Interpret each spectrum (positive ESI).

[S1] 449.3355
Large (20-100%):
149.023 [C8H5O3+] / 150.026 / 177.091 [C11H13O2+] / 298.310 [C19H40NO+ (C7H5NO3 lost)] / 299.314
Small (0-20%):
128.954 / 176.023 / 178.095 / 275.709 / 298.224 / 325.738 / 352.429
Annotation: Tentative composition C26H45N2O4+. A better scan would help confirm this. Retention time: 14.7 min.

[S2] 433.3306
Large (20-100%):
98.984 / 149.023 [C8H5O3+]
Small (0-20%):
100.991 / 128.953 / 167.069 / 171.922 / 188.781 / 206.217 / 208.953 / 210.057 / 210.950 / 222.111 / 265.989 / 351.150 / 397.318 / 416.387
Annotation: Tentative composition C27H45O4+. Retention time: 15.2 min.
Ranked candidates for C27H44O4 [M+H]+: 2-O-decyl 1-O-nonyl benzene-1,2-dicarboxylate, CCCCCCCCCCOC(=O)c1ccccc1C(=O)OCCCCCCCCC 16% | something else 84%

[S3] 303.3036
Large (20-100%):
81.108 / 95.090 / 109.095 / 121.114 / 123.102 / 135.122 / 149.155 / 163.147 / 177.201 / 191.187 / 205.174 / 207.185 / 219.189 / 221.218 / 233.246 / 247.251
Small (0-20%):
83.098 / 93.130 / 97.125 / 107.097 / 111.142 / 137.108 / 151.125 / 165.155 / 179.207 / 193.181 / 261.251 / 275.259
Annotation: The ion is C22H39+. A better scan would help confirm this. Some main peaks are unassigned, so the spectrum may be mixed. Retention time: 13.7 min.

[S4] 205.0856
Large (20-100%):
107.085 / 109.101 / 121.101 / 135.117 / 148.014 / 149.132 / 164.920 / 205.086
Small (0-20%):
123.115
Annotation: The ion is C12H13O3+. A better scan would help confirm this. Retention time: 13.6 min.

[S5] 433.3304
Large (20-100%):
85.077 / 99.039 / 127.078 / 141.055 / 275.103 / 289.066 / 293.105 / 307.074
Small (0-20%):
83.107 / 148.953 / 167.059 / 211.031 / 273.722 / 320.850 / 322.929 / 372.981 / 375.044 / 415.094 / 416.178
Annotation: Tentative composition C27H45O4+. Some main peaks are unassigned, so the spectrum may be mixed. Retention time: 14.0 min.

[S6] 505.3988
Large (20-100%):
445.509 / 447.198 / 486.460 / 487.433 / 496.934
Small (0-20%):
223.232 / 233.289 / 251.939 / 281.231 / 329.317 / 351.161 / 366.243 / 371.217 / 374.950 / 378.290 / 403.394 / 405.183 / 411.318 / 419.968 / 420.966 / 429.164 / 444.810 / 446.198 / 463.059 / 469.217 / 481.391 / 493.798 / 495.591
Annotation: Tentative composition C30H53N2O4+. A better scan would help confirm this. Some main peaks are unassigned, so the spectrum may be mixed. Retention time: 15.0 min.

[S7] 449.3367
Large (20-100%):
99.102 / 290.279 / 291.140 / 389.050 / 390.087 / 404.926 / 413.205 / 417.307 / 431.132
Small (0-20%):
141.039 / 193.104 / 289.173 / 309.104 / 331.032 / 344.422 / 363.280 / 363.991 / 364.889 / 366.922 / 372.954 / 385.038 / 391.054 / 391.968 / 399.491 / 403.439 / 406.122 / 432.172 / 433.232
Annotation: Tentative composition C26H45N2O4+. A better scan would help confirm this. Some main peaks are unassigned, so the spectrum may be mixed. Retention time: 13.6 min.

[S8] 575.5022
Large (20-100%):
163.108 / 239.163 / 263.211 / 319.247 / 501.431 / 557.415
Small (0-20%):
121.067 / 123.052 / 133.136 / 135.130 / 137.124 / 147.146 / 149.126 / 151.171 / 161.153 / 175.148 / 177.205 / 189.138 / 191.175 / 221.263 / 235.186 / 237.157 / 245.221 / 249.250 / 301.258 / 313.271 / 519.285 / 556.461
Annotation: Tentative composition C37H67O4+. A better scan would help confirm this. Retention time: 15.1 min.

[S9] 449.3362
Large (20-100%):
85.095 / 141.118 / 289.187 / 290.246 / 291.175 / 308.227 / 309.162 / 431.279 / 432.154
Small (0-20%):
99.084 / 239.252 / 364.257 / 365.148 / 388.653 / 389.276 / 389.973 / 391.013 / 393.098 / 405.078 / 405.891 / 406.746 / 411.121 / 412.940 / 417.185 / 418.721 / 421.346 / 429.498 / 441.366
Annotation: Tentative composition C26H45N2O4+. A better scan would help confirm this. Some main peaks are unassigned, so the spectrum may be mixed. Retention time: 14.4 min.

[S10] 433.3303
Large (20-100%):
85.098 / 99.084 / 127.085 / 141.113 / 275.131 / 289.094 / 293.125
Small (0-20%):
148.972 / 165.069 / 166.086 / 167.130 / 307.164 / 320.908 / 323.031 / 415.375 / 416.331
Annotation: Tentative composition C27H45O4+. A better scan would help confirm this. Some main peaks are unassigned, so the spectrum may be mixed. Retention time: 14.6 min.

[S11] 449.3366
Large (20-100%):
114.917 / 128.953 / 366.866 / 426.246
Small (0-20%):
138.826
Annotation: Tentative composition C26H45N2O4+. A better scan would help confirm this. Retention time: 14.1 min.

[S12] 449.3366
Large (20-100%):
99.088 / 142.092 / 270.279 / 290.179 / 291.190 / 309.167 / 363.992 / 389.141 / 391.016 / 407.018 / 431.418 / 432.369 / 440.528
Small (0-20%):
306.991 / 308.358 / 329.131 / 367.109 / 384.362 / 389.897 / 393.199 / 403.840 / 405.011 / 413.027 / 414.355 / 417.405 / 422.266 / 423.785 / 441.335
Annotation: Tentative composition C26H45N2O4+. A better scan would help confirm this. Some main peaks are unassigned, so the spectrum may be mixed. Retention time: 14.1 min.

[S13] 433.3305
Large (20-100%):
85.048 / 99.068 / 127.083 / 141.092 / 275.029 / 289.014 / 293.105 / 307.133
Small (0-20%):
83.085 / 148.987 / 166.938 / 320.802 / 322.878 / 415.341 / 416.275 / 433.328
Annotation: Tentative composition C27H45O4+. A better scan would help confirm this. Some main peaks are unassigned, so the spectrum may be mixed. Retention time: 14.1 min.

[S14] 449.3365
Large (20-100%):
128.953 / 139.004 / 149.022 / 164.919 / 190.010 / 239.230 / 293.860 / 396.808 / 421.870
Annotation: Tentative composition C26H45N2O4+. A better scan would help confirm this. Retention time: 13.9 min.

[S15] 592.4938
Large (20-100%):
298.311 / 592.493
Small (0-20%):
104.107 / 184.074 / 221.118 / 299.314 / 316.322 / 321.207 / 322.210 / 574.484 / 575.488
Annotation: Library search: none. Formula candidates: C36H66NO5+, score 0.74. Top candidate: [M+H]+ of C36H65NO5. Under C36H66NO5+: main product ions: 574.484 C36H64NO4+, 321.207 C19H29O4+, 298.311 C19H40NO+, 104.107 C5H14NO+. Neutral losses: H2O to 574.484. Retention time: 14.3 min.

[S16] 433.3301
Large (20-100%):
98.984 / 149.023 [C8H5O3+] / 165.091 [C10H13O2+] / 166.094
Small (0-20%):
97.101 / 111.117 / 128.953 / 164.919 / 167.097 / 208.953 / 210.950 / 234.761 / 265.986 / 335.025 / 408.484 / 433.332 [C27H45O4+ (precursor)]
Annotation: Tentative composition C27H45O4+. Retention time: 14.7 min.
Ranked candidates for C27H44O4 [M+H]+: 2-O-decyl 1-O-nonyl benzene-1,2-dicarboxylate, CCCCCCCCCCOC(=O)c1ccccc1C(=O)OCCCCCCCCC 16% | something else 84%

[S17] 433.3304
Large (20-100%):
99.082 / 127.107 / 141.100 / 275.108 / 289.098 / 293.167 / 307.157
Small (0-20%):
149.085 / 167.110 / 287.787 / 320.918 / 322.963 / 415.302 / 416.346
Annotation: Tentative composition C27H45O4+. A better scan would help confirm this. Some main peaks are unassigned, so the spectrum may be mixed. Retention time: 14.4 min.

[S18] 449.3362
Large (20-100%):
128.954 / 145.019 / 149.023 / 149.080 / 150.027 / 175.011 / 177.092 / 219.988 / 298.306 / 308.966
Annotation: Tentative composition C26H45N2O4+. A better scan would help confirm this. Retention time: 14.4 min.

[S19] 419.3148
Large (20-100%):
149.023 [C8H5O3+]
Annotation: Ion C26H43O4+, likely [M+H]+ of C26H42O4; structure open. Likely class: Benzene and substituted derivatives. Retention time: 14.0 min.
Ranked candidates for C26H42O4 [M+H]+: Diisononyl phthalate, CC(C)CCCCCCOC(=O)c1ccccc1C(=O)OCCCCCCC(C)C 30% | CCCCC(C)COC(=O)c1ccccc1C(=O)OCCC(C)CC(C)CCCC 6% | Dinonyl phthalate, CCCCCCCCCOC(=O)c1ccccc1C(=O)OCCCCCCCCC 5% | 2-O-butan-2-yl 1-O-tetradecyl benzene-1,2-dicarboxylate, CCCCCCCCCCCCCCOC(=O)c1ccccc1C(=O)OC(C)CC 4% | Octyl decyl phthalate, CCCCCCCCCCOC(=O)c1ccccc1C(=O)OCCCCCCCC 4% | something else 51%

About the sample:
Sample origin: Homo sapiens
Study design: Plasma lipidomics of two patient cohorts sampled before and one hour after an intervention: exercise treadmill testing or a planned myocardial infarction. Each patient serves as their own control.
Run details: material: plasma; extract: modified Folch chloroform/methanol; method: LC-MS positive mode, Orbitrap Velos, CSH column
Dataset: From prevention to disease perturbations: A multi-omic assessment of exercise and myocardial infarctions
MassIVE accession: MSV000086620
